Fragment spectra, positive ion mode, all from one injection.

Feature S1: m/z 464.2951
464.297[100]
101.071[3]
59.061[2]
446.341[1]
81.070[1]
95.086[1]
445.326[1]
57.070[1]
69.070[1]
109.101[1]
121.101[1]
Fragments with one fitting formula: 121.101 C9H13+, 109.101 C8H13+, 101.071 C4H9N2O+, 95.086 C7H11+, 81.070 C6H9+, 69.070 C5H9+, 59.061 C2H7N2+, 57.070 C4H9+. RT 4.4 min.

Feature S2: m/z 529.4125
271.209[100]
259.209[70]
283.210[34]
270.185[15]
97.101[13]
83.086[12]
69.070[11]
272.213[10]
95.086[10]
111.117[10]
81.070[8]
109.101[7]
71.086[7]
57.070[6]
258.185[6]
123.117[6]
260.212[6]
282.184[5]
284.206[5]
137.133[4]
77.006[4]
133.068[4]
Fragments with one fitting formula: 123.117 C9H15+, 111.117 C8H15+, 109.101 C8H13+, 97.101 C7H13+, 95.086 C7H11+, 83.086 C6H11+, 81.070 C6H9+, 71.086 C5H11+, 69.070 C5H9+, 57.070 C4H9+. RT 4.5 min.

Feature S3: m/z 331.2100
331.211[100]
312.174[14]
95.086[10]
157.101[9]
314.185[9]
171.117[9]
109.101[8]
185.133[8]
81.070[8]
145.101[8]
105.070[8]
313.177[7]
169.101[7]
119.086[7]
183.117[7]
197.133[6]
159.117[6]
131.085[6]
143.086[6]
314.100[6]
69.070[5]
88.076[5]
Mass differences fit NH3 to 314.185. Fragments with one fitting formula: 171.117 C13H15+, 169.101 C13H13+, 159.117 C12H15+, 157.101 C12H13+, 145.101 C11H13+, 143.086 C11H11+, 131.085 C10H11+, 119.086 C9H11+, 109.101 C8H13+, 105.070 C8H9+, 95.086 C7H11+, 88.076 C4H10NO+, 81.070 C6H9+, 69.070 C5H9+. RT 4.5 min.

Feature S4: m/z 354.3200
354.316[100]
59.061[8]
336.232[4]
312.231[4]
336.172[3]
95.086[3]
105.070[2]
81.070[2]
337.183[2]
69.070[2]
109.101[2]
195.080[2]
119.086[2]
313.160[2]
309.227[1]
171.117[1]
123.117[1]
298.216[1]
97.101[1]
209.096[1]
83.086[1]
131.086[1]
Fragments with one fitting formula: 131.086 C10H11+, 123.117 C9H15+, 119.086 C9H11+, 109.101 C8H13+, 105.070 C8H9+, 97.101 C7H13+, 95.086 C7H11+, 83.086 C6H11+, 81.070 C6H9+, 69.070 C5H9+, 59.061 C2H7N2+. RT 4.5 min.

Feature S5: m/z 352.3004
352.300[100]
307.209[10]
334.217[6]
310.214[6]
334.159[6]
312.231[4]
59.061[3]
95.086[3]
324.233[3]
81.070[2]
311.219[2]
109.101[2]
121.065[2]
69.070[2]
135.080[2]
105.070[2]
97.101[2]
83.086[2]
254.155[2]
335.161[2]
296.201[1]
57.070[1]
Fragments with one fitting formula: 109.101 C8H13+, 105.070 C8H9+, 97.101 C7H13+, 95.086 C7H11+, 83.086 C6H11+, 81.070 C6H9+, 69.070 C5H9+, 59.061 C2H7N2+, 57.070 C4H9+. RT 4.5 min.

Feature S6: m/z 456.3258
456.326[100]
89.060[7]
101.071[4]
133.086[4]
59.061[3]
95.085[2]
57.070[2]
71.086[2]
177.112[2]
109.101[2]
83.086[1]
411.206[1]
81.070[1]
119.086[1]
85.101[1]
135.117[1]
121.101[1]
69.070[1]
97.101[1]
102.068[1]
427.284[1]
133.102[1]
Fragments with one fitting formula: 135.117 C10H15+, 133.102 C10H13+, 121.101 C9H13+, 119.086 C9H11+, 109.101 C8H13+, 101.071 C4H9N2O+, 97.101 C7H13+, 95.085 C7H11+, 89.060 C4H9O2+, 85.101 C6H13+, 83.086 C6H11+, 81.070 C6H9+, 71.086 C5H11+, 69.070 C5H9+, 59.061 C2H7N2+, 57.070 C4H9+. RT 4.6 min.

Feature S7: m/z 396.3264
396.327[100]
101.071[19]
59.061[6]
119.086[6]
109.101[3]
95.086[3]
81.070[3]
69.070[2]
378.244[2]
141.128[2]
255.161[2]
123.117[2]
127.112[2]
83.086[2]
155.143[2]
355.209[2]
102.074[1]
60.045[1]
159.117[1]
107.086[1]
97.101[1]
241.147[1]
Fragments with one fitting formula: 159.117 C12H15+, 123.117 C9H15+, 119.086 C9H11+, 109.101 C8H13+, 107.086 C8H11+, 101.071 C4H9N2O+, 97.101 C7H13+, 95.086 C7H11+, 83.086 C6H11+, 81.070 C6H9+, 69.070 C5H9+, 60.045 C2H6NO+, 59.061 C2H7N2+. RT 4.6 min.

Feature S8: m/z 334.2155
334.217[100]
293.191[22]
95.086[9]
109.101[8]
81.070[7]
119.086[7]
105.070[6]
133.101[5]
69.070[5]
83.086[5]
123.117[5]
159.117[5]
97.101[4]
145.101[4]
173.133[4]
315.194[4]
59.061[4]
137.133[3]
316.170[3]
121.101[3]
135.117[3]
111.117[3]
Fragments with one fitting formula: 173.133 C13H17+, 159.117 C12H15+, 145.101 C11H13+, 137.133 C10H17+, 135.117 C10H15+, 133.101 C10H13+, 123.117 C9H15+, 121.101 C9H13+, 119.086 C9H11+, 111.117 C8H15+, 109.101 C8H13+, 105.070 C8H9+, 97.101 C7H13+, 95.086 C7H11+, 83.086 C6H11+, 81.070 C6H9+, 69.070 C5H9+, 59.061 C2H7N2+. Tentative formulas, best first: C23H28NO+ (score 0.22, explains 88%). RT 4.6 min.

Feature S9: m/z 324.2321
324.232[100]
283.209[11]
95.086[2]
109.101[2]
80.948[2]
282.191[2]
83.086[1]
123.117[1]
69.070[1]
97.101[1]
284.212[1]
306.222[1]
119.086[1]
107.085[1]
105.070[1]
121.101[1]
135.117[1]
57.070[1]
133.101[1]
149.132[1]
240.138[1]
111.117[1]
Composition C22H30NO+; not identified further. RT 4.6 min.

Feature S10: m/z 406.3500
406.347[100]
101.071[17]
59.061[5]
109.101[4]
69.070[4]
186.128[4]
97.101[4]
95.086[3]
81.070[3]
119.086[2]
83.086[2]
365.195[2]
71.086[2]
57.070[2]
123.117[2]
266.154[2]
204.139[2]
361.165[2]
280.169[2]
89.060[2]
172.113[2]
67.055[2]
Fragments with one fitting formula: 172.113 C12H14N+, 123.117 C9H15+, 119.086 C9H11+, 109.101 C8H13+, 101.071 C4H9N2O+, 97.101 C7H13+, 95.086 C7H11+, 89.060 C4H9O2+, 83.086 C6H11+, 81.070 C6H9+, 71.086 C5H11+, 69.070 C5H9+, 67.055 C5H7+, 59.061 C2H7N2+, 57.070 C4H9+. RT 4.6 min.

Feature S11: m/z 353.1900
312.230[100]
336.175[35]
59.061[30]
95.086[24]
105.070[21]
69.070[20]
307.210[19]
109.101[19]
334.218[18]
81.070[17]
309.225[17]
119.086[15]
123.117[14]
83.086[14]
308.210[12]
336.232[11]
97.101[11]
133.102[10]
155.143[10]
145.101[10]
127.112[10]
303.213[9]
Fragments with one fitting formula: 145.101 C11H13+, 133.102 C10H13+, 123.117 C9H15+, 119.086 C9H11+, 109.101 C8H13+, 105.070 C8H9+, 97.101 C7H13+, 95.086 C7H11+, 83.086 C6H11+, 81.070 C6H9+, 69.070 C5H9+, 59.061 C2H7N2+. RT 4.6 min.

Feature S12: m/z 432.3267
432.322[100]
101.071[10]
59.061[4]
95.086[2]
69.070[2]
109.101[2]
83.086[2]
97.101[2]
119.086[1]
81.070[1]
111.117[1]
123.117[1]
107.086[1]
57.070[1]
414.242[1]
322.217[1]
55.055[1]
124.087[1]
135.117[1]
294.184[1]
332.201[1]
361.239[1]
Fragments with one fitting formula: 135.117 C10H15+, 123.117 C9H15+, 119.086 C9H11+, 111.117 C8H15+, 109.101 C8H13+, 107.086 C8H11+, 101.071 C4H9N2O+, 97.101 C7H13+, 95.086 C7H11+, 83.086 C6H11+, 81.070 C6H9+, 69.070 C5H9+, 59.061 C2H7N2+, 57.070 C4H9+, 55.055 C4H7+. RT 4.8 min.

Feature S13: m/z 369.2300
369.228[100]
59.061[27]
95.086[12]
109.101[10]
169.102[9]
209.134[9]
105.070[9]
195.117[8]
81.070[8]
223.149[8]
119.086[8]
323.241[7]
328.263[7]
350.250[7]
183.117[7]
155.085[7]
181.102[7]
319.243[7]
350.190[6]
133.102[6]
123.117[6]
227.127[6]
Fragments with one fitting formula: 169.102 C13H13+, 155.085 C12H11+, 133.102 C10H13+, 123.117 C9H15+, 119.086 C9H11+, 109.101 C8H13+, 105.070 C8H9+, 95.086 C7H11+, 81.070 C6H9+, 59.061 C2H7N2+. RT 4.8 min.

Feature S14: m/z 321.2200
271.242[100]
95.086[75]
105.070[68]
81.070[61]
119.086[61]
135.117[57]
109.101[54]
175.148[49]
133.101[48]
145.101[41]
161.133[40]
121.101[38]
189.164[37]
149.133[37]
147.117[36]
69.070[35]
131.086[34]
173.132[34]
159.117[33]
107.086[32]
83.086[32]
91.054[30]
Fragments with one fitting formula: 173.132 C13H17+, 161.133 C12H17+, 159.117 C12H15+, 149.133 C11H17+, 147.117 C11H15+, 145.101 C11H13+, 135.117 C10H15+, 133.101 C10H13+, 131.086 C10H11+, 121.101 C9H13+, 119.086 C9H11+, 109.101 C8H13+, 107.086 C8H11+, 105.070 C8H9+, 95.086 C7H11+, 91.054 C7H7+, 83.086 C6H11+, 81.070 C6H9+, 69.070 C5H9+. RT 4.9 min.

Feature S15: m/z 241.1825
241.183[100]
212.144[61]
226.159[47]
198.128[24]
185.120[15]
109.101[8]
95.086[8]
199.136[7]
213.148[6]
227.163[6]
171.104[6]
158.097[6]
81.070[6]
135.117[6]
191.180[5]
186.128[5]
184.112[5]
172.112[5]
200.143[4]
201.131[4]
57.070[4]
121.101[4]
Mass differences fit C3H6 to 199.136, C4H8 to 185.120. Fragments with one fitting formula: 172.112 C12H14N+. RT 5.1 min.

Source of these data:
Source given for the study: environmental samples
MS platform: Q Exactive
Preparation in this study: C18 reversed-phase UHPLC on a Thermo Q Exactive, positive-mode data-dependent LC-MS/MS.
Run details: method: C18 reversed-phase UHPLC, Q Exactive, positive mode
Project: EMP 500 Metabolomics
